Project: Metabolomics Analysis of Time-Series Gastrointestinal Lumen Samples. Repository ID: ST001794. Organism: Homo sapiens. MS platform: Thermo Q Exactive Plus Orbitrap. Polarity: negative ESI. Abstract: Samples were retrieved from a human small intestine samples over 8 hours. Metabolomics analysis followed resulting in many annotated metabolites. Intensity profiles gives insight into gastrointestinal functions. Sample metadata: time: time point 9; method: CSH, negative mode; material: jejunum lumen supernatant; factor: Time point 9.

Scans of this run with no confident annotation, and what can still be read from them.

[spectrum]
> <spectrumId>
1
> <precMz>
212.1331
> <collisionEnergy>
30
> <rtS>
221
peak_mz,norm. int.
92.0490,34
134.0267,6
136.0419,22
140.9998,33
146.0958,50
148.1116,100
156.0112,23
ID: No confident match or formula. The spectrum may be mixed.

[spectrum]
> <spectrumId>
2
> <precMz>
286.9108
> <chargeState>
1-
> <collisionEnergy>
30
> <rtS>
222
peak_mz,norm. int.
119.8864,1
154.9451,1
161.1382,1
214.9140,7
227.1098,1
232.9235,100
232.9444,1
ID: Tentative formulas, best first: C10H5BrClO3- (score 0.55, explains 55%). Top candidate: [M-H]- of C10H6BrClO3.

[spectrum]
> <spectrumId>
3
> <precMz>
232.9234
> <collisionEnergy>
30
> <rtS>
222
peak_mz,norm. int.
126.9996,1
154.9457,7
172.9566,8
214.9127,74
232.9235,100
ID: Reads as inorganic or metal-containing ion. Estimated probability 0.80.

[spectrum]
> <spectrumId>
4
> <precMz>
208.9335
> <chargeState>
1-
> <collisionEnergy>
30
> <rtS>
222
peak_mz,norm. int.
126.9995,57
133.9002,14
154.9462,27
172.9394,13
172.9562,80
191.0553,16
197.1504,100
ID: Ion formula probably C7H4Cl3O-. A better scan would help confirm this. Much of the strong signal is not assigned to this ion.

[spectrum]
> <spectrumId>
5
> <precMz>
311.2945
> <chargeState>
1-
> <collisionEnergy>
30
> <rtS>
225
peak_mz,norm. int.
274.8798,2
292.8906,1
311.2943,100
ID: Ion formula probably C20H39O2-.

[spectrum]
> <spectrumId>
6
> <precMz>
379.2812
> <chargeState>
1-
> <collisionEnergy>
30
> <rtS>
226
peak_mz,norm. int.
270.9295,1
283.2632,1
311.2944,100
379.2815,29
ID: Likely formula C21H42O4 ([M+Na-2H]-, ion C21H40NaO4-). This ion alone may not settle the call. Estimated probability 0.71.
Peak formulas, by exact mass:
379.2815: C21H40NaO4- (precursor)
311.2944: C20H39O2- (CHNaO2 lost)

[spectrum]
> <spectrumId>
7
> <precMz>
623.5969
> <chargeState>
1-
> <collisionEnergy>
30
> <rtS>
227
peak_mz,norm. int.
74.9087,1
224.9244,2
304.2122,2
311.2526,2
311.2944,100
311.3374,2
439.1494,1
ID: Ion formula probably C40H79O4-. This ion alone may not settle the call. Estimated probability 0.74.
Peak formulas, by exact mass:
311.2944: C20H39O2-

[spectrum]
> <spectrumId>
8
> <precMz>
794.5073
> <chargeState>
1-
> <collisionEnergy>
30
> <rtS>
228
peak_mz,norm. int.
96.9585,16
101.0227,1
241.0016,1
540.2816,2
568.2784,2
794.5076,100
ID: Composition C40H76NO12S-; not identified further.

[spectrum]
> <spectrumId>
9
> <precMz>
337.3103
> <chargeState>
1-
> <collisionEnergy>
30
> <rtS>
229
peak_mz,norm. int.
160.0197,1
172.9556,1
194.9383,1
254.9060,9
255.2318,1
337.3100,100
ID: Ion formula probably C22H41O2-.

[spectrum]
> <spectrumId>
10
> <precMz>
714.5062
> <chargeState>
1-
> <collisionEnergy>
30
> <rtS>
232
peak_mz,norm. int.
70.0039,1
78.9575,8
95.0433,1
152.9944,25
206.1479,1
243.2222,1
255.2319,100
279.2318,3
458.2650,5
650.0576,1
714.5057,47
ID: Likely formula C39H74NO8P ([M-H]-, ion C39H73NO8P-). Class: Glycerophospholipids. Estimated probability 0.99.
Peak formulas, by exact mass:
714.5057: C39H73NO8P- (precursor)
458.2650: C23H41NO6P-
255.2319: C16H31O2-
152.9944: C3H6O5P-
Candidates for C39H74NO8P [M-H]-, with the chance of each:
LNAPE 16:0/N-18:2, CCCCCC=CCC=CCCCCCCCC(=O)NCCOP(=O)(O)OCC(O)COC(=O)CCCCCCCCCCCCCCC (0.17)
CCCC=CCC=CCCCCCCCC(=O)NCCOP(=O)(O)OCC(O)COC(=O)CCCCCCCCCCCCCCCCC (0.04)
CCCCC=CCC=CCCCCCCCC(=O)NCCOP(=O)(O)OCC(O)COC(=O)CCCCCCCCCCCCCCCC (0.04)
CCCCCCC=CCC=CCCCCCCCC(=O)NCCOP(=O)(O)OCC(O)COC(=O)CCCCCCCCCCCCCC (0.04)
other (0.71)

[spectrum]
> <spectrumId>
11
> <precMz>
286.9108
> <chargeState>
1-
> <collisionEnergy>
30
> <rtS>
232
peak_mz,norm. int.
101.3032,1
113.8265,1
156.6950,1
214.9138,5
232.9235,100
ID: Reads as inorganic or metal-containing ion. A better scan would help confirm this. Estimated probability 0.78.

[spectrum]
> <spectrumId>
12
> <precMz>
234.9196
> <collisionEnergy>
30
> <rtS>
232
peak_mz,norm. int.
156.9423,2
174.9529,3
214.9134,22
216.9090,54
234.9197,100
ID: Reads as inorganic or metal-containing ion. A better scan would help confirm this. Estimated probability 0.78.

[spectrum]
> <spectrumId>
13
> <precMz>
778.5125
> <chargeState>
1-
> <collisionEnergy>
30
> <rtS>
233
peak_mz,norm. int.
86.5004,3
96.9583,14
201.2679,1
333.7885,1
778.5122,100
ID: Ion formula probably C40H76NO11S-. A better scan would help confirm this.

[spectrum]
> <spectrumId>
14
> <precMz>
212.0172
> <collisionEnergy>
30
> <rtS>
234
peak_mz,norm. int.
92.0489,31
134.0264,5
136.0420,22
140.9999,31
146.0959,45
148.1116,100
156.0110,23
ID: Unknown. The spectrum may be mixed.

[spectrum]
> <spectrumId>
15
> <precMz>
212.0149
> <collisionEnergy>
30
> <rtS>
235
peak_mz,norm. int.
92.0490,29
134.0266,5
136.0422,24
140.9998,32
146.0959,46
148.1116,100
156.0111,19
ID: Unassigned. The spectrum may be mixed.

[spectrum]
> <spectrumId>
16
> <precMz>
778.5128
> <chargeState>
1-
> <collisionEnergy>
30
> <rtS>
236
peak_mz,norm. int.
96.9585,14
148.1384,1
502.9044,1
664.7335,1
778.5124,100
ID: Ion formula probably C40H76NO11S-.

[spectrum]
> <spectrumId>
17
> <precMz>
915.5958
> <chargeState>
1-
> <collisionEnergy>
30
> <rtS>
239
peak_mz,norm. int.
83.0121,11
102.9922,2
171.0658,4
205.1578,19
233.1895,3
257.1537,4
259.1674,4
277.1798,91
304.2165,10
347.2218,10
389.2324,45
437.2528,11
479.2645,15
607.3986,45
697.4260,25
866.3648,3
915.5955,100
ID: Tentatively CC(C)(C)c1cc(CCC(=O)OCC(CO)(COC(=O)CCc2cc(C(C)(C)C)c(O)c(C(C)(C)C)c2)COC(=O)CCc2cc(C(C)(C)C)c(O)c(C(C)(C)C)c2)cc(C(C)(C)C)c1O (C56H84O10, [M-H]-). Class: Benzene and substituted derivatives. Estimated probability 0.61.
Peak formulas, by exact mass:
915.5955: C56H83O10- (precursor)
697.4260: C41H61O9-
607.3986: C38H55O6-
479.2645: C26H39O8-
437.2528: C24H37O7-
389.2324: C23H33O5-
347.2218: C21H31O4-
304.2165: C23H28-•
277.1798: C17H25O3-
257.1537: C17H21O2-
205.1578: C14H21O-
171.0658: C8H11O4-
Candidates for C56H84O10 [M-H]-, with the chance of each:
CC(C)(C)c1cc(CCC(=O)OCC(CO)(COC(=O)CCc2cc(C(C)(C)C)c(O)c(C(C)(C)C)c2)COC(=O)CCc2cc(C(C)(C)C)c(O)c(C(C)(C)C)c2)cc(C(C)(C)C)c1O (0.61)
other (0.39)

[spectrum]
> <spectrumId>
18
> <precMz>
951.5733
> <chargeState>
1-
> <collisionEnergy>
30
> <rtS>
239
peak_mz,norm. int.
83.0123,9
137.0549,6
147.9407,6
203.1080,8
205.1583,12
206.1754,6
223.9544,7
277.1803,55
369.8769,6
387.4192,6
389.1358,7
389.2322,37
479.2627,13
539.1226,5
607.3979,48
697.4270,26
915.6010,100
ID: Likely formula C56H84O10 ([M+Cl]-, ion C56H84ClO10-). Estimated probability 0.81.
Peak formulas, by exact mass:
697.4270: C41H61O9-
607.3979: C38H55O6-
479.2627: C26H39O8-
389.2322: C23H33O5-
277.1803: C17H25O3-
205.1583: C14H21O-
Candidates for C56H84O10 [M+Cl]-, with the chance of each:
CC(C)(C)c1cc(CCC(=O)OCC(CO)(COC(=O)CCc2cc(C(C)(C)C)c(O)c(C(C)(C)C)c2)COC(=O)CCc2cc(C(C)(C)C)c(O)c(C(C)(C)C)c2)cc(C(C)(C)C)c1O (0.50)
other (0.50)

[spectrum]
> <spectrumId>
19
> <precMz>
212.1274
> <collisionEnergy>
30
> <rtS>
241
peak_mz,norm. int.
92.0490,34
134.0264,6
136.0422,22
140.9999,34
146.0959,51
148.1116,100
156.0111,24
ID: Precursor loses CH2O2 + H2O to 148.1116. The spectrum may be mixed.
